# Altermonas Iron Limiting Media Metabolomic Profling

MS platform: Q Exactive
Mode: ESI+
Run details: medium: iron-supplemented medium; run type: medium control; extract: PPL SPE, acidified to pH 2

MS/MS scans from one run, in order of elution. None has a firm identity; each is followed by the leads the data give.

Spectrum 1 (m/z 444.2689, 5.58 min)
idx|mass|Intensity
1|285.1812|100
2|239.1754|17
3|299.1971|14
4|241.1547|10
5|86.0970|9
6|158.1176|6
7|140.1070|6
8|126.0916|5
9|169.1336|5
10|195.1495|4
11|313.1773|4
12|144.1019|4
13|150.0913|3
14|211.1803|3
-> C21H38N3O7+; most likely C21H37N3O7 as [M+H]+. No structure assigned. Likely class: Carboxylic acids and derivatives.
Assigned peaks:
- 299.1971 C15H27N2O4+
- 285.1812 C14H25N2O4+
- 241.1547 C12H21N2O3+
- 239.1754 C13H23N2O2+
- 169.1336 C9H17N2O+
- 158.1176 C8H16NO2+
- 140.1070 C8H14NO+
- 126.0916 C7H12NO+
- 86.0970 C5H12N+

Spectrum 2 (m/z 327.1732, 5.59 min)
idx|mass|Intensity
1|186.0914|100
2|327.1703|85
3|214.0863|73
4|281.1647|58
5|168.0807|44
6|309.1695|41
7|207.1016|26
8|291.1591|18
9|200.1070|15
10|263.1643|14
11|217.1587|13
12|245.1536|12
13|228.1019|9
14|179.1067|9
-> C19H23N2O3+; most likely C19H22N2O3 as [M+H]+. No structure assigned.
Assigned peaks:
- 327.1703 C19H23N2O3+ (precursor)
- 281.1647 C18H21N2O+ (loss of CH2O2)
- 245.1536 C16H21O2+ (loss of C3H2N2O)
- 228.1019 C14H14NO2+ (loss of C5H9NO)
- 217.1587 C15H21O+
- 214.0863 C13H12NO2+
- 207.1016 C12H15O3+
- 200.1070 C13H14NO+
- 186.0914 C12H12NO+
- 179.1067 C11H15O2+
- 168.0807 C12H10N+

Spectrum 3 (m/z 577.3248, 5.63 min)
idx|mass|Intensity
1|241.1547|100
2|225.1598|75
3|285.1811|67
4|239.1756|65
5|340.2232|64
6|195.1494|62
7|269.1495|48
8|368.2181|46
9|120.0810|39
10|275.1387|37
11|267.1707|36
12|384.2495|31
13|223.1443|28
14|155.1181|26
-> Small ions: 155.1181 C8H15N2O+, 120.0810 C8H10N+. Formula: undetermined. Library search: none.
